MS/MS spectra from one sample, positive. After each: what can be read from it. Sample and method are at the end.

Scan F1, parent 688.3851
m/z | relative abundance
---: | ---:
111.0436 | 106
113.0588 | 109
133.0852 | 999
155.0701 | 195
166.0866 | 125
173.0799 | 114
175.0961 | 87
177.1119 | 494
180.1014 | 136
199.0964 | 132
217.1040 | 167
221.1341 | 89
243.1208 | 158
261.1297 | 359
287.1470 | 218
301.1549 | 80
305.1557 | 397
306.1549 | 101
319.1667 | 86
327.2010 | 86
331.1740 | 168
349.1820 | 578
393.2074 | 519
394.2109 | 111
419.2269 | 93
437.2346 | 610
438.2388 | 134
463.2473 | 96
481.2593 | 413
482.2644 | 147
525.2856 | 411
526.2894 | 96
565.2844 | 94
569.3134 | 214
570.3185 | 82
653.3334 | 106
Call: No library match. No formula scored well. By mass alone: 166.0866 C9H12NO2+, 155.0701 C8H11O3+. RT 299 s.

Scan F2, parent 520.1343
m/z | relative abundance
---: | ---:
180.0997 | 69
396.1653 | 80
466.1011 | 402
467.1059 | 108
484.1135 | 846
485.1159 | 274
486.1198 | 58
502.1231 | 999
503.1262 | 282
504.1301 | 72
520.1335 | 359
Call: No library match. Formula candidates: C22H28NNaO10P+ (score 0.08, explains 90%). Losses from the precursor: H2O to 502.1231, 2 H2O to 484.1135, 3 H2O to 466.1011. RT 295 s.

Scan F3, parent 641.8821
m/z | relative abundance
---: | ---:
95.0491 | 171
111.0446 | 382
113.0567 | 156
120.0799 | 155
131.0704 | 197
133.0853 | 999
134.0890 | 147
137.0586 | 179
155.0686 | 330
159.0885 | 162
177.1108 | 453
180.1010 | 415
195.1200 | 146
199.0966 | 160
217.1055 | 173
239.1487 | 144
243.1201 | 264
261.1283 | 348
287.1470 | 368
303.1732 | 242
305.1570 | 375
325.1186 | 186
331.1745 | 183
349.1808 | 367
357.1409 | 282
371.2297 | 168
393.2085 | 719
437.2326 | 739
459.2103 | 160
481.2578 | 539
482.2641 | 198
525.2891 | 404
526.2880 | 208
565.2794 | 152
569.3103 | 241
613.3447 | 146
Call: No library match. No formula scored well. By mass alone: 131.0704 C6H11O3+, 120.0799 C8H10N+, 111.0446 C6H7O2+, 95.0491 C6H7O+. Commonly read as 120.0799 (phenylalanine immonium), though other structures fit. RT 295 s.

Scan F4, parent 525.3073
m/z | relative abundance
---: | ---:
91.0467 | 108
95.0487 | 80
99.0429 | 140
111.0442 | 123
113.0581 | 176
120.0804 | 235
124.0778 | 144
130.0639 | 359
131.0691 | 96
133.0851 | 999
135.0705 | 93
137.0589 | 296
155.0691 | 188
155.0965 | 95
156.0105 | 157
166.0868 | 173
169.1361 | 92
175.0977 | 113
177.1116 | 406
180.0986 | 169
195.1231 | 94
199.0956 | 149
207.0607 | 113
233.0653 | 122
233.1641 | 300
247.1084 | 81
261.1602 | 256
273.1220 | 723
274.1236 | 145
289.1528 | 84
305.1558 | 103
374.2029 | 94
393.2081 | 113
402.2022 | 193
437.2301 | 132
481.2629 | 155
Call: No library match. No formula scored well. By mass alone: 130.0639 C9H8N+, 120.0804 C8H10N+, 111.0442 C6H7O2+. Commonly read as 130.0639 (indole methylene), 120.0804 (phenylalanine immonium), though other structures fit. RT 313 s.

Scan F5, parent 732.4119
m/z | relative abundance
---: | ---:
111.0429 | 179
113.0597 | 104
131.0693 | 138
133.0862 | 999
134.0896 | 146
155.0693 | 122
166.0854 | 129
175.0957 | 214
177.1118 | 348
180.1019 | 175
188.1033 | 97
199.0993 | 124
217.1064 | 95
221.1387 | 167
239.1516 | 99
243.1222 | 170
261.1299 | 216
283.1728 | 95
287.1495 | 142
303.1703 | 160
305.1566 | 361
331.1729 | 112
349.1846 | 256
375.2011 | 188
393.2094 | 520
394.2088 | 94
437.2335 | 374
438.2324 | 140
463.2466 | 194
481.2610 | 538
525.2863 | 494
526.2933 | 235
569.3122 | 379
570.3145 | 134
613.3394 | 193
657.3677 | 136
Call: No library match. No formula scored well. By mass alone: 133.0862 C6H13O3+, 113.0597 C6H9O2+. Commonly read as 133.0862 (polyethylene glycol unit), though other structures fit. RT 307 s.

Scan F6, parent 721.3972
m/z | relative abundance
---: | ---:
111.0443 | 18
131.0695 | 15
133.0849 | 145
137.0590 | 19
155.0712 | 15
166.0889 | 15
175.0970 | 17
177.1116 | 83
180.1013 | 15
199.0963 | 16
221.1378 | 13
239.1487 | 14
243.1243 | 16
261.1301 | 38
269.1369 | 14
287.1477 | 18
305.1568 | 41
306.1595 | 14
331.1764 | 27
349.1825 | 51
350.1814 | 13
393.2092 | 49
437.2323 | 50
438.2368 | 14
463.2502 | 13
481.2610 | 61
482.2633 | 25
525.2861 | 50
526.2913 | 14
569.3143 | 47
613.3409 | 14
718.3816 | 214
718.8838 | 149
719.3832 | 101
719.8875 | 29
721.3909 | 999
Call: Best ion formula, uncertain: C43H53N4O6+. This scan alone may not settle the call. RT 302 s.
Peak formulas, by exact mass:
  111.0443 C6H7O2+
  131.0695 C6H11O3+
  137.0590 C8H9O2+
  175.0970 C9H11N4+
  180.1013 C10H14NO2+
  349.1825 C26H23N+•
  393.2092 C19H29N4O5+
  481.2610 C35H33N2+
  569.3143 C39H41N2O2+
  613.3409 C41H45N2O3+
  721.3909 C43H53N4O6+ (precursor)

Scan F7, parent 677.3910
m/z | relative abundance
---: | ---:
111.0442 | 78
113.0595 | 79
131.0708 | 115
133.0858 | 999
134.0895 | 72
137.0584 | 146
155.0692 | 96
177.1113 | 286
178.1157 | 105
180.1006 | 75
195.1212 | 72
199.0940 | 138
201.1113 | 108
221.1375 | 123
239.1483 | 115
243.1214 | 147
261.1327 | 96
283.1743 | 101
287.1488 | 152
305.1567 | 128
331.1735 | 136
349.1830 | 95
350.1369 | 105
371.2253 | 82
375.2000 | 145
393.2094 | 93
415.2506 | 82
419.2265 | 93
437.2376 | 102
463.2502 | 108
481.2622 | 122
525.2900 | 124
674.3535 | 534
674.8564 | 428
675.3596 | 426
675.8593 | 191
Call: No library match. No formula scored well. By mass alone: 133.0858 C6H13O3+, 111.0442 C6H7O2+. Commonly read as 133.0858 (polyethylene glycol unit), though other structures fit. RT 294 s.

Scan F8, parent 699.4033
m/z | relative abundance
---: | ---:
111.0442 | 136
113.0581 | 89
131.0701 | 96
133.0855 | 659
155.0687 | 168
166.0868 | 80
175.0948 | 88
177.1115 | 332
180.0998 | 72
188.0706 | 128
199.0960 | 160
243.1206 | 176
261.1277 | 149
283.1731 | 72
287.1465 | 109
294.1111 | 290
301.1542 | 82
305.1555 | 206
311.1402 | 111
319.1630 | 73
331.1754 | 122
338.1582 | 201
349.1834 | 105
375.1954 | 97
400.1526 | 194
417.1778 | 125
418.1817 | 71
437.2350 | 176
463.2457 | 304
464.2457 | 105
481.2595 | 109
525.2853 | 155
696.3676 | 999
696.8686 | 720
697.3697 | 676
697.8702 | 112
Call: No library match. No formula scored well. By mass alone: 131.0701 C6H11O3+, 111.0442 C6H7O2+. RT 298 s.

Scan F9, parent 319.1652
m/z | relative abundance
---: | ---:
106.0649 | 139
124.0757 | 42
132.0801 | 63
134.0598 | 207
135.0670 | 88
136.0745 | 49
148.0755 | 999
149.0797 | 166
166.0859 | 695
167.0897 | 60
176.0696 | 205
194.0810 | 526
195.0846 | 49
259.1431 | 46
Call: Likely formula C17H22N2O4 ([M+H]+, ion C17H23N2O4+). RT 289 s.
Peak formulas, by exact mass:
  106.0649 C7H8N+
  124.0757 C7H10NO+
  132.0801 C9H10N+
  134.0598 C8H8NO+
  136.0745 C8H10NO+
  148.0755 C9H10NO+
  166.0859 C9H12NO2+
  176.0696 C10H10NO2+
  194.0810 C10H12NO3+
  259.1431 C15H19N2O2+ (C2H4O2 lost)

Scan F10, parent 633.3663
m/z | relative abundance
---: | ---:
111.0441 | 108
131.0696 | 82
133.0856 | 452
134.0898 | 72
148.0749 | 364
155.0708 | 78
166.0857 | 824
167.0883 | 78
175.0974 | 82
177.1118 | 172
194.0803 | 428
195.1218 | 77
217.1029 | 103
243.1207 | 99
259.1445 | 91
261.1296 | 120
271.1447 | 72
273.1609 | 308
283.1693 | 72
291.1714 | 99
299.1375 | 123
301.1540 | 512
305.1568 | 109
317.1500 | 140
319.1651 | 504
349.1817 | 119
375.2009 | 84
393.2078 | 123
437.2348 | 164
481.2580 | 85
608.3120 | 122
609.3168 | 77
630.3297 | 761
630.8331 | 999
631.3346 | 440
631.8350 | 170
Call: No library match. No formula scored well. By mass alone: 111.0441 C6H7O2+. RT 288 s.

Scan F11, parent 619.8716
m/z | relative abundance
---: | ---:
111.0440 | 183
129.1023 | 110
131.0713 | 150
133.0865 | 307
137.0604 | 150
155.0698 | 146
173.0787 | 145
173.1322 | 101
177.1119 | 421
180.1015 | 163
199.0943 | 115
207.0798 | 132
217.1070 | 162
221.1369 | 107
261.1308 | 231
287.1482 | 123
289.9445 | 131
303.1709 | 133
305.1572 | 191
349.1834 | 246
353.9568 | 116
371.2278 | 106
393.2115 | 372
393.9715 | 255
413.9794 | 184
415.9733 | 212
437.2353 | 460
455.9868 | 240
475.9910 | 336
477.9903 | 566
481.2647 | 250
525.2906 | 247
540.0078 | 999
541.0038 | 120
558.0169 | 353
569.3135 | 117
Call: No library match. No formula scored well. By mass alone: 173.1322 C13H17+, 129.1023 C6H13N2O+, 111.0440 C6H7O2+. RT 292 s.

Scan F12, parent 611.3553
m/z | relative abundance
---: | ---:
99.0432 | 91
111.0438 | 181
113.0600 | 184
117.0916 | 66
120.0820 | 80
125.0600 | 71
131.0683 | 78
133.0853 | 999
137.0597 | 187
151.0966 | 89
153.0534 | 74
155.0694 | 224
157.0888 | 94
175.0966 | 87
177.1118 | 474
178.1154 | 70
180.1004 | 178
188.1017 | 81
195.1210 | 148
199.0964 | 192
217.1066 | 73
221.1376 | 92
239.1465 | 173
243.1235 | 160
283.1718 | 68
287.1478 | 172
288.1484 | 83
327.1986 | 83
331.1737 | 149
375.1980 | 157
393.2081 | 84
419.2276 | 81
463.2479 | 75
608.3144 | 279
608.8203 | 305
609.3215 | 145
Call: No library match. No formula scored well. By mass alone: 125.0600 C7H9O2+, 113.0600 C6H9O2+. RT 290 s.

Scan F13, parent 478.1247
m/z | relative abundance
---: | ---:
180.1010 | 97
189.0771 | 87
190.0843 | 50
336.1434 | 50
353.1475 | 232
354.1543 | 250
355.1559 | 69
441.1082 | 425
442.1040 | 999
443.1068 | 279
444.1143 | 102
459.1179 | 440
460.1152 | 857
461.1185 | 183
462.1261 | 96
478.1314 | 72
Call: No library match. No formula scored well. Losses from the precursor: H2O to 460.1152, 2 H2O to 442.1040. RT 286 s.

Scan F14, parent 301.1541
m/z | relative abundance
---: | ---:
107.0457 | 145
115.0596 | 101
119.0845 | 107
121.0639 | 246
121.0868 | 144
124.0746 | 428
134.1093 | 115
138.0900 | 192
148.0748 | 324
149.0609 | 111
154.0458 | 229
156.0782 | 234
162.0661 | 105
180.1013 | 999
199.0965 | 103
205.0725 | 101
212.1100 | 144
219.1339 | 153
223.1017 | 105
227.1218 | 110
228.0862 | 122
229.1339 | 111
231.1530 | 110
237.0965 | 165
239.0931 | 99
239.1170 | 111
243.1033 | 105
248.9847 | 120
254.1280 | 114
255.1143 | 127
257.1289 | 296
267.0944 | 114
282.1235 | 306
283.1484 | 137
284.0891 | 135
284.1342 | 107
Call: Likely formula C17H20N2O3 ([M+H]+, ion C17H21N2O3+). RT 290 s.
Peak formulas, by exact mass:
  107.0457 C2H7N2O3+
  119.0845 C9H11+
  121.0639 C8H9O+
  124.0746 C7H10NO+
  134.1093 C10H14+•
  138.0900 C8H12NO+
  148.0748 C9H10NO+
  162.0661 C10H10O2+•
  180.1013 C10H14NO2+
  205.0725 C11H11NO3+•
  229.1339 C14H17N2O+ (C3H4O2 lost)
  239.1170 C15H15N2O+ (C2H6O2 lost)
  257.1289 C15H17N2O2+ (C2H4O lost)

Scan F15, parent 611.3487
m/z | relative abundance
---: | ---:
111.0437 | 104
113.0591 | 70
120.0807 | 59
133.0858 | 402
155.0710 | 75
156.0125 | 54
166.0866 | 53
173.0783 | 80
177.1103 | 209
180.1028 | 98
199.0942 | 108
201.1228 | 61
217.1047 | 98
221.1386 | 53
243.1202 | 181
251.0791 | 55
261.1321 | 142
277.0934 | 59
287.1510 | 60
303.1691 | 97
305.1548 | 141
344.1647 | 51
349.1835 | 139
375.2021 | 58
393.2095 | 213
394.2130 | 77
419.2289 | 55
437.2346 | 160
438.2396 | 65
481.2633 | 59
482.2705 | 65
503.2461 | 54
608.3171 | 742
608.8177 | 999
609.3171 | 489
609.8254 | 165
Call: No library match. No formula scored well. By mass alone: 166.0866 C9H12NO2+, 133.0858 C6H13O3+, 120.0807 C8H10N+. Commonly read as 133.0858 (polyethylene glycol unit), though other structures fit. RT 285 s.

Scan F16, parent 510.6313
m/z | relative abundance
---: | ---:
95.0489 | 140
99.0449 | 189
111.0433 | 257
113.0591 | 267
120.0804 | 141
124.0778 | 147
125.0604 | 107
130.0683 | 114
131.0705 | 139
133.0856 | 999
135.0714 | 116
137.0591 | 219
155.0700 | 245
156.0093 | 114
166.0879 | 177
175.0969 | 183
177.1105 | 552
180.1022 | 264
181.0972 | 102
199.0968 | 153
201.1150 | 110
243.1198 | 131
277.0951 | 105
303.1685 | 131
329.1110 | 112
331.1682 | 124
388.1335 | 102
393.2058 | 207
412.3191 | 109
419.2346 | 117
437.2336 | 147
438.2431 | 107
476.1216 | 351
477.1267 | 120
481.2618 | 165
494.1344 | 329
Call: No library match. No formula scored well. By mass alone: 155.0700 C8H11O3+, 131.0705 C6H11O3+, 120.0804 C8H10N+. RT 310 s.

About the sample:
The study covers: Homo sapiens, Rattus norvegicus
Instrument: maXis
Preparation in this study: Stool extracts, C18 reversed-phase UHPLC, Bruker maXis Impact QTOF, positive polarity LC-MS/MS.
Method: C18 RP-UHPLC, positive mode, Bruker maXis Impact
Material: stool
Project: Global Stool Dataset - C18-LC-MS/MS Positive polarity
Tags: Stool
MassIVE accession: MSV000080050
